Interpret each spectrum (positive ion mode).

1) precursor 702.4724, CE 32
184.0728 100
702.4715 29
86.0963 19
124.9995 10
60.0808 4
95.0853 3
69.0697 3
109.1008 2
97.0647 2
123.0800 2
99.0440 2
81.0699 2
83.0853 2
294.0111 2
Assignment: Best ion formula, uncertain: C37H69NO9P+. It comes off at 6.0 min.
Annotated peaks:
  86.0963 C5H12N+
  124.9995 C2H6O4P+
  184.0728 C5H15NO4P+
  702.4715 C37H69NO9P+ precursor

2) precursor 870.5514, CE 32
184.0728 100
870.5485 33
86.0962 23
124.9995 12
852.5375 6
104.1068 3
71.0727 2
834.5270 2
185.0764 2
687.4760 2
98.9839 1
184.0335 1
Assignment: Best ion formula, uncertain: C46H81NO12P+. Class: Glycerophospholipids. It comes off at 6.2 min.
Candidates, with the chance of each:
  CCCCCC(O)C=CC1C(=O)CC(O)C1CCCCCCC(=O)OC(COC(=O)CCCCCCCCc1oc(CCC)c(C)c1C)COP(=O)(O)OCC[N+](C)(C)C as [M+H]+ (15%)
  CCCCCC(O)C=CC1C(=O)CC(O)C1CCCCCCC(=O)OCC(COP(=O)(O)OCC[N+](C)(C)C)OC(=O)CCCCCCCCc1oc(CCC)c(C)c1C as [M+H]+ (8%)
  CCC=CCC(C=CC1C2CC(OO2)C1CC=CCCCC(=O)OC(COC(=O)CCCCCCCC=CCCCCCCCC)COP(=O)([O-])OCC[N+](C)(C)C)OO as [M+H]+ (3%)
  something else (74%)
Annotated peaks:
  86.0962 C5H12N+
  124.9995 C2H6O4P+
  184.0728 C5H15NO4P+
  852.5375 C46H79NO11P+
  870.5485 C46H81NO12P+ precursor

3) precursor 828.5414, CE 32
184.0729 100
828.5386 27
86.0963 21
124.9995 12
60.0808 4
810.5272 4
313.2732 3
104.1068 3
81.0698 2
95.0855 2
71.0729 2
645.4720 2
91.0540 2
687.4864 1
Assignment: Likely formula C44H78NO11P ([M+H]+, ion C44H79NO11P+). It comes off at 6.6 min.
Candidates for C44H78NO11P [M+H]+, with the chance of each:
  CCCCCC=CCC1C(=CC2OC2CCCC(=O)OC(COC(=O)CCCCCCCCCCCCCCC)COP(=O)([O-])OCC[N+](C)(C)C)C(=O)CC1O (46%)
  CCCCCCCCCCCCCCCC(=O)OCC(COP(=O)([O-])OCC[N+](C)(C)C)OC(=O)CCCC=CCC1OC1C=C1C(=O)CC(O)C1CCCCC (4%)
  CCCCCC=CCC1OC1C=C1C(=O)CC(O)C1CCCC(=O)OC(COC(=O)CCCCCCCCCCCCCCC)COP(=O)([O-])OCC[N+](C)(C)C (4%)
  something else (46%)
Annotated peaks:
  60.0808 C3H10N+
  86.0963 C5H12N+
  124.9995 C2H6O4P+
  184.0729 C5H15NO4P+
  828.5386 C44H79NO11P+ precursor

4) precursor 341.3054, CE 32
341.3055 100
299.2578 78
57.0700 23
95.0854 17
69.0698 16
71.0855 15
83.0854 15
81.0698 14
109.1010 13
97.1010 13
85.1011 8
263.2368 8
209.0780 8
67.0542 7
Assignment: Likely formula C21H40O3 ([M+H]+, ion C21H41O3+). It comes off at 6.6 min.
Annotated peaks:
  57.0700 C4H9+
  67.0542 C5H7+
  69.0698 C5H9+
  71.0855 C5H11+
  81.0698 C6H9+
  83.0854 C6H11+
  85.1011 C6H13+
  95.0854 C7H11+
  97.1010 C7H13+
  109.1010 C8H13+
  263.2368 C18H31O+
  299.2578 C18H35O3+
  341.3055 C21H41O3+ precursor

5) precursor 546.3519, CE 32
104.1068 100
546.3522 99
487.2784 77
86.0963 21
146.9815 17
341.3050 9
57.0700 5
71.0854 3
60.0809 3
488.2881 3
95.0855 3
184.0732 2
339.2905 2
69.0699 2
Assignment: Likely formula C26H54NO7P ([M+Na]+, ion C26H54NNaO7P+). Class: Glycerophospholipids. It comes off at 6.5 min.
Annotated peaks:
  57.0700 C4H9+
  86.0963 C5H12N+
  104.1068 C5H14NO+
  146.9815 C2H5NaO4P+
  341.3050 C21H41O3+
  487.2784 C23H45NaO7P+
  546.3522 C26H54NNaO7P+ precursor

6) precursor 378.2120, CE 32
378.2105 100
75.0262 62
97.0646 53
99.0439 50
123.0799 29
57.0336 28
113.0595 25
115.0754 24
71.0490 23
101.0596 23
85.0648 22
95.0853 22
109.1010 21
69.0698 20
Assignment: Likely formula C17H28O8 ([M+NH4]+, ion C17H32NO8+). This scan alone may not settle the call. It comes off at 6.2 min.
Annotated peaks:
  57.0336 C3H5O+
  69.0698 C5H9+
  71.0490 C4H7O+
  85.0648 C5H9O+
  95.0853 C7H11+
  97.0646 C6H9O+
  99.0439 C5H7O2+
  101.0596 C5H9O2+
  109.1010 C8H13+
  113.0595 C6H9O2+
  115.0754 C6H11O2+
  378.2105 C17H32NO8+ precursor

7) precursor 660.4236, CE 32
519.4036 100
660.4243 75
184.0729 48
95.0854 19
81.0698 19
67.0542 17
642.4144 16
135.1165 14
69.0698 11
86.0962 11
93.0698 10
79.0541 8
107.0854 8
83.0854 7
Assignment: Best ion formula, uncertain: C34H63NO9P+. It comes off at 6.1 min.
Annotated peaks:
  67.0542 C5H7+
  69.0698 C5H9+
  79.0541 C6H7+
  81.0698 C6H9+
  83.0854 C6H11+
  86.0962 C5H12N+
  93.0698 C7H9+
  95.0854 C7H11+
  107.0854 C8H11+
  135.1165 C10H15+
  184.0729 C5H15NO4P+
  519.4036 C32H55O5+
  642.4144 C34H61NO8P+
  660.4243 C34H63NO9P+ precursor

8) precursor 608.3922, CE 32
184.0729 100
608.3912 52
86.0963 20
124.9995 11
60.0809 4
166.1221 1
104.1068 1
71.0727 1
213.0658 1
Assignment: A weak lead: PC 22:1;O, C30H58NO9P, [M+H]+. It comes off at 6.4 min.
Annotated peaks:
  86.0963 C5H12N+
  124.9995 C2H6O4P+
  184.0729 C5H15NO4P+
  608.3912 C30H59NO9P+ precursor

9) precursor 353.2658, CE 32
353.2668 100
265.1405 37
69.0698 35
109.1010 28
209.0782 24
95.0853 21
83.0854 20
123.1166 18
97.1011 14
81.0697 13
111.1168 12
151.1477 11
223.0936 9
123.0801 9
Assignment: Best ion formula, uncertain: C19H38NaO4+. Another ion of the same compound would help confirm this. The spectrum may be mixed. It comes off at 6.4 min.
Annotated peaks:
  69.0698 C5H9+
  81.0697 C6H9+
  83.0854 C6H11+
  95.0853 C7H11+
  97.1011 C7H13+
  109.1010 C8H13+
  111.1168 C8H15+
  151.1477 C11H19+
  353.2668 C19H38NaO4+ precursor

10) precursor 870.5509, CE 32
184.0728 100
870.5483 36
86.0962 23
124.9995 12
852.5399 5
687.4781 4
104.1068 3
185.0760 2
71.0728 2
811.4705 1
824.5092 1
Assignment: Best ion formula, uncertain: C46H81NO12P+. Class: Glycerophospholipids. It comes off at 6.4 min.
Candidates, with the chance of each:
  CCCCCC(O)C=CC1C(=O)CC(O)C1CCCCCCC(=O)OC(COC(=O)CCCCCCCCc1oc(CCC)c(C)c1C)COP(=O)(O)OCC[N+](C)(C)C as [M+H]+ (15%)
  CCCCCC(O)C=CC1C(=O)CC(O)C1CCCCCCC(=O)OCC(COP(=O)(O)OCC[N+](C)(C)C)OC(=O)CCCCCCCCc1oc(CCC)c(C)c1C as [M+H]+ (8%)
  CCC=CCC(C=CC1C2CC(OO2)C1CC=CCCCC(=O)OC(COC(=O)CCCCCCCC=CCCCCCCCC)COP(=O)([O-])OCC[N+](C)(C)C)OO as [M+H]+ (3%)
  something else (74%)
Annotated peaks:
  86.0962 C5H12N+
  124.9995 C2H6O4P+
  184.0728 C5H15NO4P+
  852.5399 C46H79NO11P+
  870.5483 C46H81NO12P+ precursor

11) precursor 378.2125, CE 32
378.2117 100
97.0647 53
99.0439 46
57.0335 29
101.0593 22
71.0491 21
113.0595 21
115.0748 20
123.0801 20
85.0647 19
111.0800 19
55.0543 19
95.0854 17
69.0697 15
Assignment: Likely formula C17H28O8 ([M+NH4]+, ion C17H32NO8+). This scan alone may not settle the call. It comes off at 6.6 min.
Candidates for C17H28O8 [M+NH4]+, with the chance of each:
  C(OCC(COCC1CO1)(COCC1CO1)COCC1CO1)C1CO1 (16%)
  something else (84%)
Annotated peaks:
  55.0543 C4H7+
  57.0335 C3H5O+
  69.0697 C5H9+
  71.0491 C4H7O+
  85.0647 C5H9O+
  95.0854 C7H11+
  97.0647 C6H9O+
  99.0439 C5H7O2+
  101.0593 C5H9O2+
  111.0800 C7H11O+
  113.0595 C6H9O2+
  115.0748 C6H11O2+
  378.2117 C17H32NO8+ precursor

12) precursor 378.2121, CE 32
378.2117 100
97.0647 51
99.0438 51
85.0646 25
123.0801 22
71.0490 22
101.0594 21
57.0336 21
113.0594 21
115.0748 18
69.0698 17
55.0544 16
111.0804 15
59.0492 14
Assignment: Likely formula C17H28O8 ([M+NH4]+, ion C17H32NO8+). This scan alone may not settle the call. It comes off at 6.0 min.
Annotated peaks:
  55.0544 C4H7+
  57.0336 C3H5O+
  59.0492 C3H7O+
  69.0698 C5H9+
  71.0490 C4H7O+
  85.0646 C5H9O+
  97.0647 C6H9O+
  99.0438 C5H7O2+
  101.0594 C5H9O2+
  111.0804 C7H11O+
  113.0594 C6H9O2+
  115.0748 C6H11O2+
  378.2117 C17H32NO8+ precursor

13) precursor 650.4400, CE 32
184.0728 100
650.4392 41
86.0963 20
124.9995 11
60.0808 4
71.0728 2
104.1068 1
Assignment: Likely the lipid PC 25:1;O (C33H65NO9P, [M]+). It comes off at 6.0 min.
Annotated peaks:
  60.0808 C3H10N+
  86.0963 C5H12N+
  124.9995 C2H6O4P+
  184.0728 C5H15NO4P+
  650.4392 C33H65NO9P+ precursor

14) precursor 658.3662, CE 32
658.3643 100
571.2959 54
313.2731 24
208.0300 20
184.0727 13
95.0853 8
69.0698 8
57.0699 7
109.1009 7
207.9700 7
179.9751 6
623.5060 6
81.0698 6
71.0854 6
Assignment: Low-mass fragments fit 109.1009 C8H13+, 95.0853 C7H11+, 81.0698 C6H9+, 71.0854 C5H11+, 69.0698 C5H9+, 57.0699 C4H9+. It comes off at 6.2 min.

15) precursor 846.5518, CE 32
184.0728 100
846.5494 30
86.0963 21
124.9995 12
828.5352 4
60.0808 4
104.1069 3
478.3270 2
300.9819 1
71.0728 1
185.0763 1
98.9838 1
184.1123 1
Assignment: A weak lead: PC 36:4;O4, C44H80NO12P, [M+H]+. It comes off at 6.3 min.
Annotated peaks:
  86.0963 C5H12N+
  124.9995 C2H6O4P+
  184.0728 C5H15NO4P+
  828.5352 C44H79NO11P+
  846.5494 C44H81NO12P+ precursor

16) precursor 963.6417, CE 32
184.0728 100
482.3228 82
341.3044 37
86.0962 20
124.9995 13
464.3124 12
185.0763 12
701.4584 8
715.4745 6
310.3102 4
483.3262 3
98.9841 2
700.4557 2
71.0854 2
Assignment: Best ion formula, uncertain: C46H97N2O14P2+. Class: Glycerophospholipids. It comes off at 6.5 min.
Annotated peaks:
  86.0962 C5H12N+
  124.9995 C2H6O4P+
  184.0728 C5H15NO4P+
  310.3102 C20H40NO+
  341.3044 C21H41O3+

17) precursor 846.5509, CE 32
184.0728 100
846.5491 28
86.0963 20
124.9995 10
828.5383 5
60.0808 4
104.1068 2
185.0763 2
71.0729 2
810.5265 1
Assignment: A weak lead: PC 36:4;O4, C44H80NO12P, [M+H]+. It comes off at 6.4 min.
Annotated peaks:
  86.0963 C5H12N+
  124.9995 C2H6O4P+
  184.0728 C5H15NO4P+
  828.5383 C44H79NO11P+
  846.5491 C44H81NO12P+ precursor

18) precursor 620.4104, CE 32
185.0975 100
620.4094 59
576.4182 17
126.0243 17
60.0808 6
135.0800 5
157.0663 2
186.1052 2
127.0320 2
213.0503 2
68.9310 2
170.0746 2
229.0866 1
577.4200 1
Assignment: Precursor loses CO2 to 576.4182. Low-mass fragments fit 60.0808 C3H10N+. It comes off at 6.2 min.

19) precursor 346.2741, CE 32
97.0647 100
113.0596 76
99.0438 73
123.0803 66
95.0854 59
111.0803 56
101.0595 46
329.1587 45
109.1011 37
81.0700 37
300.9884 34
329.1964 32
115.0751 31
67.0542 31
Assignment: The ion is C22H36NO2+. This scan alone may not settle the call. It comes off at 6.2 min.
Annotated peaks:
  67.0542 C5H7+
  81.0700 C6H9+
  95.0854 C7H11+
  97.0647 C6H9O+
  99.0438 C5H7O2+
  101.0595 C5H9O2+
  109.1011 C8H13+
  111.0803 C7H11O+
  113.0596 C6H9O2+
  115.0751 C6H11O2+

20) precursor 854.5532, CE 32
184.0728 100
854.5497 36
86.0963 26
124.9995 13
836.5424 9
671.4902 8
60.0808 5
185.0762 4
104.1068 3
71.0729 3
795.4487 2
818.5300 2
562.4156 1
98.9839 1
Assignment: A weak lead: PC 38:6;O3, C46H80NO11P, [M+H]+. It comes off at 6.4 min.
Annotated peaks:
  60.0808 C3H10N+
  86.0963 C5H12N+
  124.9995 C2H6O4P+
  184.0728 C5H15NO4P+
  836.5424 C46H79NO10P+
  854.5497 C46H81NO11P+ precursor

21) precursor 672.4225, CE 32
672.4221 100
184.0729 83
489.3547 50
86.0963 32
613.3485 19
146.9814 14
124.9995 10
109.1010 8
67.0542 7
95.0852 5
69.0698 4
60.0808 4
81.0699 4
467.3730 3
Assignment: Best ion formula, uncertain: C33H64NNaO9P+. It comes off at 6.1 min.
Annotated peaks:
  60.0808 C3H10N+
  67.0542 C5H7+
  69.0698 C5H9+
  81.0699 C6H9+
  86.0963 C5H12N+
  95.0852 C7H11+
  109.1010 C8H13+
  146.9814 C2H5NaO4P+
  613.3485 C30H55NaO9P+
  672.4221 C33H64NNaO9P+ precursor

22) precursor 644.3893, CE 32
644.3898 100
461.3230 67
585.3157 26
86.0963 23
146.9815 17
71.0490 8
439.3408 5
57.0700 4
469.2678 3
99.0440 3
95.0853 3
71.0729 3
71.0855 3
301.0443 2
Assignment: The ion is C31H60NNaO9P+. It comes off at 6.3 min.
Annotated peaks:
  57.0700 C4H9+
  71.0490 C4H7O+
  86.0963 C5H12N+
  95.0853 C7H11+
  99.0440 C5H7O2+
  146.9815 C2H5NaO4P+
  469.2678 C23H43NaO6P+
  585.3157 C28H51NaO9P+
  644.3898 C31H60NNaO9P+ precursor

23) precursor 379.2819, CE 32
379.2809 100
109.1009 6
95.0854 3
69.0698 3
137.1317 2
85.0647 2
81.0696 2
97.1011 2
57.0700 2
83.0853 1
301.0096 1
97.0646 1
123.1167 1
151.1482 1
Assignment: Likely formula C21H40O4 ([M+Na]+, ion C21H40NaO4+). It comes off at 6.6 min.
Annotated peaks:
  57.0700 C4H9+
  69.0698 C5H9+
  81.0696 C6H9+
  83.0853 C6H11+
  85.0647 C5H9O+
  95.0854 C7H11+
  97.0646 C6H9O+
  97.1011 C7H13+
  109.1009 C8H13+
  137.1317 C10H17+
  151.1482 C11H19+
  379.2809 C21H40NaO4+ precursor

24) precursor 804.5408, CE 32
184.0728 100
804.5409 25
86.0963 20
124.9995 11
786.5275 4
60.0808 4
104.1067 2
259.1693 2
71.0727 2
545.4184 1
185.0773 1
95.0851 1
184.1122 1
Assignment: Best ion formula, uncertain: C42H79NO11P+. Another ion of the same compound would help confirm this. It comes off at 6.5 min.
Annotated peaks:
  60.0808 C3H10N+
  86.0963 C5H12N+
  124.9995 C2H6O4P+
  184.0728 C5H15NO4P+
  786.5275 C42H77NO10P+
  804.5409 C42H79NO11P+ precursor

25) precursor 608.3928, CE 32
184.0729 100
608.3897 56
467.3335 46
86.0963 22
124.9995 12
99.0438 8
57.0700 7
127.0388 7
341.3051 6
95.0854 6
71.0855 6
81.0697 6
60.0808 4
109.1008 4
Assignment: Best ion formula, uncertain: C30H59NO9P+. Class: Glycerophospholipids. It comes off at 6.6 min.
Annotated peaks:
  57.0700 C4H9+
  60.0808 C3H10N+
  71.0855 C5H11+
  81.0697 C6H9+
  86.0963 C5H12N+
  95.0854 C7H11+
  99.0438 C5H7O2+
  109.1008 C8H13+
  124.9995 C2H6O4P+
  127.0388 C6H7O3+
  184.0729 C5H15NO4P+
  341.3051 C21H41O3+
  467.3335 C27H47O6+
  608.3897 C30H59NO9P+ precursor

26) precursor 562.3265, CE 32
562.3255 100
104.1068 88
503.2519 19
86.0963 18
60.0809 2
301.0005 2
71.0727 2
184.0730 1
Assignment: A weak lead: LPC 18:0, C26H54NO7P, [M+K]+. It comes off at 6.3 min.
Annotated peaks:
  86.0963 C5H12N+
  104.1068 C5H14NO+
  503.2519 C23H45KO7P+
  562.3255 C26H54KNO7P+ precursor

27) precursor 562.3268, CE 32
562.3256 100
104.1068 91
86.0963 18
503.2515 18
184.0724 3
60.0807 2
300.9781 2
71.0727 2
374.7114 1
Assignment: A weak lead: LPC 18:0, C26H54NO7P, [M+K]+. It comes off at 6.4 min.
Annotated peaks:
  86.0963 C5H12N+
  104.1068 C5H14NO+
  503.2515 C23H45KO7P+
  562.3256 C26H54KNO7P+ precursor

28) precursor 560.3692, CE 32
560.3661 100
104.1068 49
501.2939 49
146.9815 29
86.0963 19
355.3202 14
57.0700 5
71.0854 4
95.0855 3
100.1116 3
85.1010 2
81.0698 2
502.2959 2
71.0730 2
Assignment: Likely the lipid LPC 19:0 (C27H56NO7P, [M+Na]+). It comes off at 6.5 min.
Annotated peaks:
  57.0700 C4H9+
  71.0854 C5H11+
  81.0698 C6H9+
  85.1010 C6H13+
  86.0963 C5H12N+
  95.0855 C7H11+
  100.1116 C6H14N+
  104.1068 C5H14NO+
  146.9815 C2H5NaO4P+
  355.3202 C22H43O3+
  501.2939 C24H47NaO7P+
  560.3661 C27H56NNaO7P+ precursor

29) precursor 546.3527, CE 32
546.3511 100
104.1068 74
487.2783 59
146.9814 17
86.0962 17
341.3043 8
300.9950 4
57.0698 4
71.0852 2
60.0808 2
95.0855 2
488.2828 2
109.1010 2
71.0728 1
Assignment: Likely formula C26H54NO7P ([M+Na]+, ion C26H54NNaO7P+). It comes off at 6.2 min.
Annotated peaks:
  57.0698 C4H9+
  86.0962 C5H12N+
  104.1068 C5H14NO+
  146.9814 C2H5NaO4P+
  341.3043 C21H41O3+
  487.2783 C23H45NaO7P+
  546.3511 C26H54NNaO7P+ precursor

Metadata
Sample origin: Mus musculus
Acquired on: Thermo Q Exactive HF hybrid Orbitrap
This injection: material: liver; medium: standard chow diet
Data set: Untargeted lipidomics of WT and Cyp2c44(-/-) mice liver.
